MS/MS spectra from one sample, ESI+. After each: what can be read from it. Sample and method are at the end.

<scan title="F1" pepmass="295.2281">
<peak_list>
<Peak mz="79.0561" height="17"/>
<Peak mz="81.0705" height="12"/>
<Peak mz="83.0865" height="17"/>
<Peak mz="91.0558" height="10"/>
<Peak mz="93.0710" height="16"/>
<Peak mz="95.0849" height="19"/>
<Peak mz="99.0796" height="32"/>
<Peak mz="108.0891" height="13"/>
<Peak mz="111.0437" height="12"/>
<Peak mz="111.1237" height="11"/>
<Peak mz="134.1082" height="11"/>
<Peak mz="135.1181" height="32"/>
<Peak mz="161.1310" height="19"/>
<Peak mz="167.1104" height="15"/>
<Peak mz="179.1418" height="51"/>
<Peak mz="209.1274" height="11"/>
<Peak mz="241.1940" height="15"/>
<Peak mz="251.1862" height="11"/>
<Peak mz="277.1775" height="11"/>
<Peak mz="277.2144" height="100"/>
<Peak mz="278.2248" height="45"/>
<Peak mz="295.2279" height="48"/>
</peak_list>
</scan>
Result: Composition C18H31O3+; not identified further. This scan alone may not settle the call. RT 353 s.

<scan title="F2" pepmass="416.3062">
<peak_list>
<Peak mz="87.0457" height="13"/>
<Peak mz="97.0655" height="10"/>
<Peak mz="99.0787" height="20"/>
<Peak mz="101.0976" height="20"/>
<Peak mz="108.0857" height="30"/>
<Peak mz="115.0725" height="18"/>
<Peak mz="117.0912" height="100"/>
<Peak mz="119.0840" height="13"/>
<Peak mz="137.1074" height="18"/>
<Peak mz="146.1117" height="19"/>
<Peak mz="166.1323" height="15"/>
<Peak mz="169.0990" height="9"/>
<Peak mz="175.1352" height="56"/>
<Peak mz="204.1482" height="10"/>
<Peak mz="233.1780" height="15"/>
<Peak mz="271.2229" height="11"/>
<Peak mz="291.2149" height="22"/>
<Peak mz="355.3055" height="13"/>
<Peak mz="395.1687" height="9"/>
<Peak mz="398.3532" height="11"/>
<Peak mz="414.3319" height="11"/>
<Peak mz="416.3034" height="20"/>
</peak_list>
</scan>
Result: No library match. No formula scored well. Low-mass fragments fit 137.1074 C8H13N2+, 117.0912 C6H13O2+. RT 354 s.

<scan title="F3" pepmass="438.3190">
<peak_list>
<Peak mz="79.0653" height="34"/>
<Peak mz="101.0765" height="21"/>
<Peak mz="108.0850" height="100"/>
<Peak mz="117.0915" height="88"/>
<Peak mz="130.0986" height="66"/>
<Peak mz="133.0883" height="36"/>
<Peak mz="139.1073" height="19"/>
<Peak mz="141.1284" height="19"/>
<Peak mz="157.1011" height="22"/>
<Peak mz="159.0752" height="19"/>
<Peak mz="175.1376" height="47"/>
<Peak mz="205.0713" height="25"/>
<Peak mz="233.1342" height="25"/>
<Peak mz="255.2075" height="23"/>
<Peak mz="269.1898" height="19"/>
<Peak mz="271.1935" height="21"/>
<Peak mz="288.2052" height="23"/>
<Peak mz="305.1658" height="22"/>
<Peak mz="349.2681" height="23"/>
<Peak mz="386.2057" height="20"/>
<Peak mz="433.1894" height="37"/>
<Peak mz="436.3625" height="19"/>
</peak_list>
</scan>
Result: Best ion formula, uncertain: C25H44NO5+. This scan alone may not settle the call. RT 354 s.

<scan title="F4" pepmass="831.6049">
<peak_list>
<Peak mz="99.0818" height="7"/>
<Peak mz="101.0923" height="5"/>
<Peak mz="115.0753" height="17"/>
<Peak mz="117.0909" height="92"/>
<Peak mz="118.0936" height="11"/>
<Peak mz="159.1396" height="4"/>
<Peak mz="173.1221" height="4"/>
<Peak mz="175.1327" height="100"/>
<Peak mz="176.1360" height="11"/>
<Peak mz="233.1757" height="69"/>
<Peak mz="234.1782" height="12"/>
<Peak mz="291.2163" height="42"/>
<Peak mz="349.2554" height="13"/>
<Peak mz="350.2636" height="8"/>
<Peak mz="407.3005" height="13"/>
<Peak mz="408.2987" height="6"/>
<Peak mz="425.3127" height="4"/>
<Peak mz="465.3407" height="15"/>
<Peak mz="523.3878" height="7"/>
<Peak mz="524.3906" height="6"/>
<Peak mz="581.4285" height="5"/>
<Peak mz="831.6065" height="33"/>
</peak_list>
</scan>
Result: [M+H]+ of C42H86O15; best candidate, uncertain: CC(O)COC(C)COC(C)COC(C)COC(C)COC(C)COC(C)COC(C)COC(C)COC(C)COC(C)COC(C)COC(C)COC(C)CO. This scan alone may not settle the call. RT 355 s.
Candidates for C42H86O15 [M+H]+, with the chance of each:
  CC(O)COC(C)COC(C)COC(C)COC(C)COC(C)COC(C)COC(C)COC(C)COC(C)COC(C)COC(C)COC(C)COC(C)CO 0.66
  something else 0.34
Assigned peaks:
  115.0753 C6H11O2+
  117.0909 C6H13O2+
  175.1327 C9H19O3+
  291.2163 C15H31O5+
  407.3005 C21H43O7+
  465.3407 C24H49O8+
  831.6065 C42H87O15+ (precursor)

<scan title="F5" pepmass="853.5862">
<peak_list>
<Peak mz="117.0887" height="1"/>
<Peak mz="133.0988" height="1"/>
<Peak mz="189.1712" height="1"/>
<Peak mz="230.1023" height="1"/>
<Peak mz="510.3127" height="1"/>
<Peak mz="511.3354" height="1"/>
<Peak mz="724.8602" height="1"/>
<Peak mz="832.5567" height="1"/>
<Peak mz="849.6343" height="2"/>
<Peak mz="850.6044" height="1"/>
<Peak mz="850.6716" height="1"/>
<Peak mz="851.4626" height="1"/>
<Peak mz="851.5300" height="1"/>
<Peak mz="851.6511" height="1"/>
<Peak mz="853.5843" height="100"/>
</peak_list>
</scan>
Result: Composition C42H86NaO15+; not identified further. Another ion of the same compound would help confirm this. RT 355 s.

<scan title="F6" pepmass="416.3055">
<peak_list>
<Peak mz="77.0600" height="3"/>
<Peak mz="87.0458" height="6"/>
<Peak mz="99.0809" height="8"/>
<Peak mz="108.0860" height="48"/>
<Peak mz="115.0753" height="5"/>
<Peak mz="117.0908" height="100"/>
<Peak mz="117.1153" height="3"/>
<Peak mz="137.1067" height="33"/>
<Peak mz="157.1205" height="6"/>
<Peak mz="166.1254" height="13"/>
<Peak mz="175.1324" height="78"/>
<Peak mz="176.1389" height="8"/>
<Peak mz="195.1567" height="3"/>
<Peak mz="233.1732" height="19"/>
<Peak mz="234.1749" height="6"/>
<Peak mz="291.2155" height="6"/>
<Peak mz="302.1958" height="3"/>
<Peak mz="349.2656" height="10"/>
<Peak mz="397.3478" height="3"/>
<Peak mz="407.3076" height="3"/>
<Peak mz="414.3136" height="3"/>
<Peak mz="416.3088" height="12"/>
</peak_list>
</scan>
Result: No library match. No formula scored well. Low-mass fragments fit 137.1067 C8H13N2+, 117.0908 C6H13O2+, 115.0753 C6H11O2+, 99.0809 C6H11O+. RT 356 s.

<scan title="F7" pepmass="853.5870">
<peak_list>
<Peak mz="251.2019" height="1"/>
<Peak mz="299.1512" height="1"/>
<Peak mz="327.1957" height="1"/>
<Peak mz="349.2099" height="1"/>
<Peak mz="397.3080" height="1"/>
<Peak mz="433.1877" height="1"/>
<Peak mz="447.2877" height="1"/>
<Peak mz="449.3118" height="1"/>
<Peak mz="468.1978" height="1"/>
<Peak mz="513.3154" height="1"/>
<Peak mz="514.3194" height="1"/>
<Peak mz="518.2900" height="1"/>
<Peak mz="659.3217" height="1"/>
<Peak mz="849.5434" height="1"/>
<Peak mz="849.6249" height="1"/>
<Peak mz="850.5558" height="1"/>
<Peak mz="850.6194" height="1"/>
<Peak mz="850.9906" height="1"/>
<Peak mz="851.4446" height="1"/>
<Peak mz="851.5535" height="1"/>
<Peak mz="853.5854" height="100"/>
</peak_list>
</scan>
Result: Best ion formula, uncertain: C42H86NaO15+. Another ion of the same compound would help confirm this. RT 356 s.

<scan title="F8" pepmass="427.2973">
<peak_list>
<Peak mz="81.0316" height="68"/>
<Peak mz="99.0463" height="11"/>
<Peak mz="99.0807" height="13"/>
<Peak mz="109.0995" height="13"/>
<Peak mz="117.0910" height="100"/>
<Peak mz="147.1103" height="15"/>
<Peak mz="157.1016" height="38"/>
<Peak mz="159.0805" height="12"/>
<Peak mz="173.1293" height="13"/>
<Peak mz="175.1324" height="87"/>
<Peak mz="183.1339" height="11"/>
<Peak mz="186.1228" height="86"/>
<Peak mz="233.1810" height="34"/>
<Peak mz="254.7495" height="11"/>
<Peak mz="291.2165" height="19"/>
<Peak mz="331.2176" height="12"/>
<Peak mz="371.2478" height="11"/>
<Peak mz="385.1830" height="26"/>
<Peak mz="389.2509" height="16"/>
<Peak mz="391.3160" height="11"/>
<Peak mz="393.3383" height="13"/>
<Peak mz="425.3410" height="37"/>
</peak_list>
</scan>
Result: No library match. No formula scored well. Low-mass fragments fit 157.1016 C12H13+, 117.0910 C6H13O2+, 99.0807 C6H11O+. RT 356 s.

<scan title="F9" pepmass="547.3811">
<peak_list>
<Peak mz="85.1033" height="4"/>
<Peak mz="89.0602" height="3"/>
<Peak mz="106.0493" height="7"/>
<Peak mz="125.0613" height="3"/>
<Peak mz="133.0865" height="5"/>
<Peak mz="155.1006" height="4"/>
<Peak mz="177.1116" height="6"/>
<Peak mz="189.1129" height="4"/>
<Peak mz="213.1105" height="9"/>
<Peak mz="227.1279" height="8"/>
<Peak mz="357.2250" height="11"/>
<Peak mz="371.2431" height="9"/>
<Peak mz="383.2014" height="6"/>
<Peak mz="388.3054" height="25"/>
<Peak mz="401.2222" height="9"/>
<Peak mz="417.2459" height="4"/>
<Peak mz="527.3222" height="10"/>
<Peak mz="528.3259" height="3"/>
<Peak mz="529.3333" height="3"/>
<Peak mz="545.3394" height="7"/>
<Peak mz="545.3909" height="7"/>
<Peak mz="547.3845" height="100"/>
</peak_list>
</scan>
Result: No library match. No formula scored well. Low-mass fragments fit 106.0493 C3H8NO3+, 89.0602 C4H9O2+. RT 358 s.

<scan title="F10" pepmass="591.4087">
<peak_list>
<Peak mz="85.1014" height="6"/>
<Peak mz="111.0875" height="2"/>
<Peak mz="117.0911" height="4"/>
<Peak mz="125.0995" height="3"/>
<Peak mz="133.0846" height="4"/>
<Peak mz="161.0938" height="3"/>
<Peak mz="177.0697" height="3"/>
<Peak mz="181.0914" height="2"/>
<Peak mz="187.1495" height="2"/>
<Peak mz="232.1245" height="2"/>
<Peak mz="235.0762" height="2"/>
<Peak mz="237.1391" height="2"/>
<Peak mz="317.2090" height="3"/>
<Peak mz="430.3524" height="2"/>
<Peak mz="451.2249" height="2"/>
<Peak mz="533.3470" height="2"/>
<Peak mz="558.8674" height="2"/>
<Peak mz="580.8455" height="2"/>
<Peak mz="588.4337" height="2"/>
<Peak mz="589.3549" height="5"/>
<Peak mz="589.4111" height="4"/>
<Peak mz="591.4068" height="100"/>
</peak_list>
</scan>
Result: Best ion formula, uncertain: C29H60NaO10+. Another ion of the same compound would help confirm this. RT 358 s.

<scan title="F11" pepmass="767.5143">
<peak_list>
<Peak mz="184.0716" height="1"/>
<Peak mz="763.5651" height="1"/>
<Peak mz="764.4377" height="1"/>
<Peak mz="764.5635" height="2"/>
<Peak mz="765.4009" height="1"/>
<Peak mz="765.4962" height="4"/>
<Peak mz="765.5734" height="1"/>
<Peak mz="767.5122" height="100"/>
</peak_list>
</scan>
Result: Best ion formula, uncertain: C37H76NaO14+. Another ion of the same compound would help confirm this. RT 361 s.

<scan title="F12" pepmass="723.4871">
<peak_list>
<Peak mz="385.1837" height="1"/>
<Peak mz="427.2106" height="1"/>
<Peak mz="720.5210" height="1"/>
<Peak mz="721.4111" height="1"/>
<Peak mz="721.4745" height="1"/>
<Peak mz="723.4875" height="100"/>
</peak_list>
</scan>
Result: Best ion formula, uncertain: C35H72NaO13+. Another ion of the same compound would help confirm this. RT 362 s.

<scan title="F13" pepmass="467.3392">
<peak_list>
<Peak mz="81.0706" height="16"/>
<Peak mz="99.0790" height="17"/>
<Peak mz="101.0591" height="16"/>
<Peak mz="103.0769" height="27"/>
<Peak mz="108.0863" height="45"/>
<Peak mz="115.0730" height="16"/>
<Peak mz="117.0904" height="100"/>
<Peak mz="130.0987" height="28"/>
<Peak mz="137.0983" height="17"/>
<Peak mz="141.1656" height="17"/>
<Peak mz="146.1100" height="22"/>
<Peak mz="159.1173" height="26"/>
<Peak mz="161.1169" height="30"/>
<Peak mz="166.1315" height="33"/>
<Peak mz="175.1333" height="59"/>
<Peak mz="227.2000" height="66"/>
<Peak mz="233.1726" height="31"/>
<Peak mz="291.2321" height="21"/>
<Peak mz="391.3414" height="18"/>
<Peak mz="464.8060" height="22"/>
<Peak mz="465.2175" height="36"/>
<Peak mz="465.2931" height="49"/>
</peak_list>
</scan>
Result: Best ion formula, uncertain: C27H47O6+. This scan alone may not settle the call. RT 367 s.

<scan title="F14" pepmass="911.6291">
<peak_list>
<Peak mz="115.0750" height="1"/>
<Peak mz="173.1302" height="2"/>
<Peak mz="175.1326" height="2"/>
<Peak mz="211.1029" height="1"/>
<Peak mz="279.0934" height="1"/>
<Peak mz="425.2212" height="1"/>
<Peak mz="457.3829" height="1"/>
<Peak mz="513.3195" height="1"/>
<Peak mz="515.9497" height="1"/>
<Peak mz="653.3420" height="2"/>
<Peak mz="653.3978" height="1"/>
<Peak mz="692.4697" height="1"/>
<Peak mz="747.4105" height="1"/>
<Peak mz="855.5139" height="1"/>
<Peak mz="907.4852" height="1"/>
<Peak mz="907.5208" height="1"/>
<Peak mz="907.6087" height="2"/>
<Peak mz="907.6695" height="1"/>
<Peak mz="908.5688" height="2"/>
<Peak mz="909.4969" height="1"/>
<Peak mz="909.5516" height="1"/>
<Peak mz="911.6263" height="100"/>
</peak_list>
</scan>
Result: Composition C45H92NaO16+; not identified further. Another ion of the same compound would help confirm this. RT 367 s.

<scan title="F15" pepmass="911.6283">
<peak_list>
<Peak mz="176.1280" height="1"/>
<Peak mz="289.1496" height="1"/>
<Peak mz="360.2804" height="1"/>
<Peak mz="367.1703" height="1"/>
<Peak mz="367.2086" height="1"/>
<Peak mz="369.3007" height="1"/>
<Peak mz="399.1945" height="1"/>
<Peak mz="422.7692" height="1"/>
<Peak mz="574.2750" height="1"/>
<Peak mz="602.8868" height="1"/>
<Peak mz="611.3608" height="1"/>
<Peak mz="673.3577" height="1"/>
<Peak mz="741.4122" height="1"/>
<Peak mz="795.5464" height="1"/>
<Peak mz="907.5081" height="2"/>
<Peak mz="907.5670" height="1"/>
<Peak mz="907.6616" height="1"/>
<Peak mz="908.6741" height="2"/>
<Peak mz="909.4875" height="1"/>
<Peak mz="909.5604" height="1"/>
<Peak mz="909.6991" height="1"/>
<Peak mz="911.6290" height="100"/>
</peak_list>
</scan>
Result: Composition C45H92NaO16+; not identified further. Another ion of the same compound would help confirm this. RT 368 s.
